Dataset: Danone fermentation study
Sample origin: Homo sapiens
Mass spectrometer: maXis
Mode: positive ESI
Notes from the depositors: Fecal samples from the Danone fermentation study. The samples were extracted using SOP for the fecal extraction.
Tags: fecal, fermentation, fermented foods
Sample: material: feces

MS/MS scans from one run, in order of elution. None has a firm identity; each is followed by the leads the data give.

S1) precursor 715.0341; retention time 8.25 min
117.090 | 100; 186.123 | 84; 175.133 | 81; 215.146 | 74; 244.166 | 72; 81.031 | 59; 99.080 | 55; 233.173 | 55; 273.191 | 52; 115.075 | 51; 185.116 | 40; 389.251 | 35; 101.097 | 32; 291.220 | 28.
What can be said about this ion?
Fragments with one fitting formula: 115.075 C6H11O2+, 101.097 C6H13O+.

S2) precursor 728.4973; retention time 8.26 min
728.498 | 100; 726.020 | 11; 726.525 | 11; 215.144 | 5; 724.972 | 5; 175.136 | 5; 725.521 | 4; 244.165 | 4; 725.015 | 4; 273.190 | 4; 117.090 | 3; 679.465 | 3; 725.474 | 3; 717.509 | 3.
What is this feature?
No annotation.

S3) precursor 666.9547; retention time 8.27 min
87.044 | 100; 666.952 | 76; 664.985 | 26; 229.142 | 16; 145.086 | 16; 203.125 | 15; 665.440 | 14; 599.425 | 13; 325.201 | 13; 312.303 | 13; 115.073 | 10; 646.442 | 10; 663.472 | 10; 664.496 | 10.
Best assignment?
Fragments with one fitting formula: 145.086 C7H13O3+, 87.044 C4H7O2+.

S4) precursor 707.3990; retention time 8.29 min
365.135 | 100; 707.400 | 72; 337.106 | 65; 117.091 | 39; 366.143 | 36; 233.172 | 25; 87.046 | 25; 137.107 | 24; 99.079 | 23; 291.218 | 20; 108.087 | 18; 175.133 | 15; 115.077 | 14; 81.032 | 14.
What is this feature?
Fragments with one fitting formula: 137.107 C8H13N2+.

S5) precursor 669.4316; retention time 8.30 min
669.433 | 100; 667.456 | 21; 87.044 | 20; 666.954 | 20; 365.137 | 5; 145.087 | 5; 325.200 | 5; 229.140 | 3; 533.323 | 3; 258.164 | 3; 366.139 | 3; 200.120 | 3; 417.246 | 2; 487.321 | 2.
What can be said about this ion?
Fragments with one fitting formula: 87.044 C4H7O2+.

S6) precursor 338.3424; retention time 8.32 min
338.342 | 100 [C22H44NO+ (precursor)]; 321.316 | 17 [C22H41O+ loss of NH3]; 303.304 | 7 [C22H39+ loss of H2O + NH3]; 83.086 | 5 [C6H11+]; 97.101 | 4 [C7H13+]; 322.318 | 4; 95.086 | 4 [C7H11+]; 111.117 | 3 [C8H15+]; 114.091 | 3 [C6H12NO+]; 135.117 | 3 [C10H15+]; 170.156 | 3; 81.069 | 3 [C6H9+]; 128.107 | 3 [C7H14NO+]; 240.231 | 3 [C15H30NO+ loss of C7H14].
What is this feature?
A weak lead: FA 22:1 amide, C22H43NO, [M+H]+.

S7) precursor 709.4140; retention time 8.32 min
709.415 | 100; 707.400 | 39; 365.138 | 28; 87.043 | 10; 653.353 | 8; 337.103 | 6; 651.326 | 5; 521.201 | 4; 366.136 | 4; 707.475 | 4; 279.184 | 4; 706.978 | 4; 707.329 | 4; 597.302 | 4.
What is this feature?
Neutral losses: C4H8 to 653.353. Fragments with one fitting formula: 87.043 C4H7O2+.

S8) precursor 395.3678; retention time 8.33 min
395.367 | 100 [C29H47+ (precursor)]; 159.118 | 19; 145.101 | 14 [C11H13+]; 133.101 | 11 [C10H13+]; 147.116 | 9 [C11H15+]; 81.069 | 7 [C6H9+]; 95.084 | 7; 173.133 | 6 [C13H17+]; 131.086 | 6 [C10H11+]; 109.101 | 5 [C8H13+]; 241.194 | 4 [C18H25+ loss of C11H22]; 137.133 | 4 [C10H17+]; 85.101 | 4 [C6H13+]; 161.134 | 4.
Identity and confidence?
Ion formula probably C29H47+. Likely class: Steroids and steroid derivatives.
Possible structures (probability): 0.19 Ikshusterol, CCC(CCC(C)C1CCC2C3C(O)C=C4CC(O)CCC4(C)C3CCC12C)C(C)C as [M+H-2H2O]+; 0.04 Stigmast-4-ene-3,6-diol, CCC(CCC(C)C1CCC2C3CC(O)C4=CC(O)CCC4(C)C3CCC12C)C(C)C as [M+H-2H2O]+; 0.04 CCC(CCC(C)C1CCC2C3C=CC4=CC=CCC4(C)C3CCC12C)C(C)C as [M+H]+; 0.73 something else

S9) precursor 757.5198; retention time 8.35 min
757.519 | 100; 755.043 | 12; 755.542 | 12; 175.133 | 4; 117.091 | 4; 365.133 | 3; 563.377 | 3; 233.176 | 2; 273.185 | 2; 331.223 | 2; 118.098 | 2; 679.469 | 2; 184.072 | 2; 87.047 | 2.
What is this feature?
Neutral losses: C6H6 to 679.469. Fragments with one fitting formula: 118.098 C4H12N3O+, 117.091 C6H13O2+.

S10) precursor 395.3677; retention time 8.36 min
395.369 | 100 [C29H47+ (precursor)]; 145.100 | 16 [C11H13+]; 159.118 | 16; 133.101 | 12 [C10H13+]; 147.117 | 10 [C11H15+]; 81.070 | 10 [C6H9+]; 109.101 | 7 [C8H13+]; 85.101 | 7 [C6H13+]; 173.134 | 5; 255.207 | 5; 95.085 | 5 [C7H11+]; 117.071 | 5; 131.083 | 5; 213.166 | 5.
Identity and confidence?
Ion formula probably C29H47+. Likely class: Steroids and steroid derivatives.
Possible structures (probability): 0.19 Ikshusterol, CCC(CCC(C)C1CCC2C3C(O)C=C4CC(O)CCC4(C)C3CCC12C)C(C)C as [M+H-2H2O]+; 0.04 Stigmast-4-ene-3,6-diol, CCC(CCC(C)C1CCC2C3CC(O)C4=CC(O)CCC4(C)C3CCC12C)C(C)C as [M+H-2H2O]+; 0.04 CCC(CCC(C)C1CCC2C3C=CC4=CC=CCC4(C)C3CCC12C)C(C)C as [M+H]+; 0.73 something else

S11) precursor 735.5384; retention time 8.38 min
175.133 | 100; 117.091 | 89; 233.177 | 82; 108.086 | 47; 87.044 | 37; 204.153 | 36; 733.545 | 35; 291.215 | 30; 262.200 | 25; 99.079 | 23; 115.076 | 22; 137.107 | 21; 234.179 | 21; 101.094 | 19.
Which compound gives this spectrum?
Fragments with one fitting formula: 137.107 C8H13N2+, 117.091 C6H13O2+, 87.044 C4H7O2+.

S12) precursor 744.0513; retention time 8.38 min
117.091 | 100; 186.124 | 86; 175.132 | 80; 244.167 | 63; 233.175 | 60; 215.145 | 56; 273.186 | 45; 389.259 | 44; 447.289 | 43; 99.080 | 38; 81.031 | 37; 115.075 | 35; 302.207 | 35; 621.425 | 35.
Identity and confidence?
Fragments with one fitting formula: 117.091 C6H13O2+.

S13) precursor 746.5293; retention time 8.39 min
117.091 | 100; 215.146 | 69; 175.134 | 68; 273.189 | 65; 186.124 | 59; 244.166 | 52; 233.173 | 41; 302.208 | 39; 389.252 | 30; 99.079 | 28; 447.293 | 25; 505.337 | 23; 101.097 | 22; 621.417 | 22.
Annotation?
Fragments with one fitting formula: 101.097 C6H13O+.

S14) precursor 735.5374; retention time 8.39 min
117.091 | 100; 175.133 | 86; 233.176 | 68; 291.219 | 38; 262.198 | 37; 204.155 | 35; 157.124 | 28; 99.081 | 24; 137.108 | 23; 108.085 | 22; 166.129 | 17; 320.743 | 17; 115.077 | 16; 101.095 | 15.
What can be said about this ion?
Fragments with one fitting formula: 117.091 C6H13O2+, 99.081 C6H11O+.

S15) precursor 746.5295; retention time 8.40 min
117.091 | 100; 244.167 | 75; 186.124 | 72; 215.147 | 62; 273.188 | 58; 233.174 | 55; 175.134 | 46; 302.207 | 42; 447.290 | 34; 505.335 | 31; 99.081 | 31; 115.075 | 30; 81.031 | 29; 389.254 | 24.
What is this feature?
Fragments with one fitting formula: 99.081 C6H11O+.

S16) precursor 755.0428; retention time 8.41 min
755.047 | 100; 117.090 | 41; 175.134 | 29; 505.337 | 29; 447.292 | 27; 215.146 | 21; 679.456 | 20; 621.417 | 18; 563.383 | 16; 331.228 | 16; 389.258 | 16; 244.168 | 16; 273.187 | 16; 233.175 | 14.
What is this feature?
No annotation.

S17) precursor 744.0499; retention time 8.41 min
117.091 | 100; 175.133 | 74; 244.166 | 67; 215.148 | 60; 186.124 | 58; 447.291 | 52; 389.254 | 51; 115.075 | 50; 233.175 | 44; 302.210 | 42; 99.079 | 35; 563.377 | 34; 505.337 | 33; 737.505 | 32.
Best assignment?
Fragments with one fitting formula: 117.091 C6H13O2+.

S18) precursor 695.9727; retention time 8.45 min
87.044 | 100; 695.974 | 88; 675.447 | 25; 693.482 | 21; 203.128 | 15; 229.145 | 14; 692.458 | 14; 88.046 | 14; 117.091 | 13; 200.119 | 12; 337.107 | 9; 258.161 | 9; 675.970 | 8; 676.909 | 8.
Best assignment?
Fragments with one fitting formula: 117.091 C6H13O2+, 87.044 C4H7O2+.

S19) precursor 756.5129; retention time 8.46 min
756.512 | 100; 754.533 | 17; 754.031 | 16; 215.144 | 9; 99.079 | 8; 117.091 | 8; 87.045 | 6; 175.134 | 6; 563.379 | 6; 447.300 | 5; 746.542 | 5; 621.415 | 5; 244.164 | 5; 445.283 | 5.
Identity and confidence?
Ion formula probably C41H75NO9P+. A better scan would help confirm this.

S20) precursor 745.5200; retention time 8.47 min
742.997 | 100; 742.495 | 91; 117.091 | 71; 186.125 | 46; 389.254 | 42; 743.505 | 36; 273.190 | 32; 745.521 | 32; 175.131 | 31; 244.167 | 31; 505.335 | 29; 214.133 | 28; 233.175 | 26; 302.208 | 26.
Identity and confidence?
Fragments with one fitting formula: 117.091 C6H13O2+.

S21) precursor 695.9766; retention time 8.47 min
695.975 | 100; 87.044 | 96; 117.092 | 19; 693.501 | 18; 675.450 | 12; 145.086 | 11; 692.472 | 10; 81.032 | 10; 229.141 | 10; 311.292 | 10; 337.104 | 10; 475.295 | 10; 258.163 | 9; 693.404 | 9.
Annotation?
Fragments with one fitting formula: 145.086 C7H13O3+, 87.044 C4H7O2+.

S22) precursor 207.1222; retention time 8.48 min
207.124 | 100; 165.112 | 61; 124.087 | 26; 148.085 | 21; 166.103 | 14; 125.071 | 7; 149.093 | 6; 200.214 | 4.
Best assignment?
Neutral losses: C2H2O to 165.112. Fragments with one fitting formula: 125.071 C6H9N2O+, 124.087 C6H10N3+.

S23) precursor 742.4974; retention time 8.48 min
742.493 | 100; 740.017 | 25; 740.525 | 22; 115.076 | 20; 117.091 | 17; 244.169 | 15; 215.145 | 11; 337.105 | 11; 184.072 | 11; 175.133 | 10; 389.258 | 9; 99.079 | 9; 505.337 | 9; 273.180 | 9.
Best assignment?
Fragments with one fitting formula: 117.091 C6H13O2+, 115.076 C6H11O2+.

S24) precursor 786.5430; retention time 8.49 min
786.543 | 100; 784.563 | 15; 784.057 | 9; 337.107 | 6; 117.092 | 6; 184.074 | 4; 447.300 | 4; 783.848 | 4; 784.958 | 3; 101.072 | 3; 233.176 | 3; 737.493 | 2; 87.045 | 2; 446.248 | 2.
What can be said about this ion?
Ion formula probably C46H77NO7P+. A better scan would help confirm this.

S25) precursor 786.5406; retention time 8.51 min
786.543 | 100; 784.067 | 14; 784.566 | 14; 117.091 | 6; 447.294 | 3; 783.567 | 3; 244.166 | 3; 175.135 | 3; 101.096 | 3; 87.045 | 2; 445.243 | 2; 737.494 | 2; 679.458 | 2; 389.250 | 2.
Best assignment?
Ion formula probably C46H77NO7P+. A better scan would help confirm this.

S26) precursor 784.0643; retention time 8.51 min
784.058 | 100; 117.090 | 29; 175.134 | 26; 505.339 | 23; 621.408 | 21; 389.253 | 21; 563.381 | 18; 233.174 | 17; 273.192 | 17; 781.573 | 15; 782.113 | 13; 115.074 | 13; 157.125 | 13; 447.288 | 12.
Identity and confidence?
Unknown.

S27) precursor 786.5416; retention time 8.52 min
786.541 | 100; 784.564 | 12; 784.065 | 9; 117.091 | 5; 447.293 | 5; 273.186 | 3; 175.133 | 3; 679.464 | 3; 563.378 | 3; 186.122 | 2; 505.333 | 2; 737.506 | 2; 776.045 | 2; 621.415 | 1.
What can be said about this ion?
Ion formula probably C46H77NO7P+. A better scan would help confirm this.

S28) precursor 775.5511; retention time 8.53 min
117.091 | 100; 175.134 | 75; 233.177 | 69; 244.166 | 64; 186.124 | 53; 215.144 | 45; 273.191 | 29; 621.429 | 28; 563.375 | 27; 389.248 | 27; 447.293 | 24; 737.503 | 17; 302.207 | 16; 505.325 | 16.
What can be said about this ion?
Fragments with one fitting formula: 117.091 C6H13O2+.

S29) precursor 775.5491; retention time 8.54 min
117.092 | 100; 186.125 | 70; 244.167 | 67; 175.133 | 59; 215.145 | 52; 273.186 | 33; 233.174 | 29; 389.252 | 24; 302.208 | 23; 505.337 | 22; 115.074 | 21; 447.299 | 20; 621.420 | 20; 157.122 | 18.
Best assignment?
Fragments with one fitting formula: 117.092 C6H13O2+.
